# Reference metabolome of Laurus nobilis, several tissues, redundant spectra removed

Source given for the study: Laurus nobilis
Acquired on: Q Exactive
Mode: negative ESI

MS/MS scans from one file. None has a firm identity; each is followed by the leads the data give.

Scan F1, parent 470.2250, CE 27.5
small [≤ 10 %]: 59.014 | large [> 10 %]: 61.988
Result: Tentative formulas, best first: C19H36NO12- 0.89. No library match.

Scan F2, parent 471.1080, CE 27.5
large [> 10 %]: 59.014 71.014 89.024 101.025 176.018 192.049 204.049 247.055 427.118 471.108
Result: Losses from the precursor: CO2 to 427.118. Tentative formulas, best first: C19H23N2O10S- 0.88. Top candidate: [M-H]- of C19H24N2O10S. If C19H23N2O10S-: fragment formulas: 427.118 C18H23N2O8S-, 247.055 C12H11N2O2S-, 204.049 C11H10NOS-, 192.049 C10H10NOS-, 176.018 C9H6NOS-, 101.025 C4H5O3-, 89.024 C3H5O3-, 71.014 C3H3O2-, 59.014 C2H3O2-. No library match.

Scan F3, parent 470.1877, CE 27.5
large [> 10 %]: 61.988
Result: Tentative formulas, best first: C18H32NO13- 0.79. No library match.

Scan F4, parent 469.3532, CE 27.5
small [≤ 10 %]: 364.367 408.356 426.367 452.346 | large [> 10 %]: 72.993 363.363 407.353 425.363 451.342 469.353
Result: Ion formula probably C27H49O6-.

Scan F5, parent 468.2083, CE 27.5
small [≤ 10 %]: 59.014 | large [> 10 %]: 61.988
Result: Tentative formulas, best first: C19H34NO12- 0.88. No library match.

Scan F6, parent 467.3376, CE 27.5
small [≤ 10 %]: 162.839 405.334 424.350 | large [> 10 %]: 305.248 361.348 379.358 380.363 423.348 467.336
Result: Ion formula probably C27H47O6-. (p = 0.82).
Fragment ions: 361.348 C25H45O- (C2H2O5 lost); 379.358 C25H47O2- (C2O4 lost); 467.336 C27H47O6- (precursor)

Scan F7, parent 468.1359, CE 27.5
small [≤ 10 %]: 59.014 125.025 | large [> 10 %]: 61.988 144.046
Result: Small ions: 144.046 C9H6NO-, 59.014 C2H3O2-. No formula scored well. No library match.

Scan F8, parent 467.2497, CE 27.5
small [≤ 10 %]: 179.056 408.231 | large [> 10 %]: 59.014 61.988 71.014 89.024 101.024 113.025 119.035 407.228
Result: Composition C21H39O11-; not identified further. (p = 0.99).
Fragment ions: 59.014 C2H3O2-; 71.014 C3H3O2-; 89.024 C3H5O3-; 101.024 C4H5O3-; 113.025 C5H5O3-; 119.035 C4H7O4-; 179.056 C6H11O6-; 407.228 C19H35O9- (C2H4O2 lost)
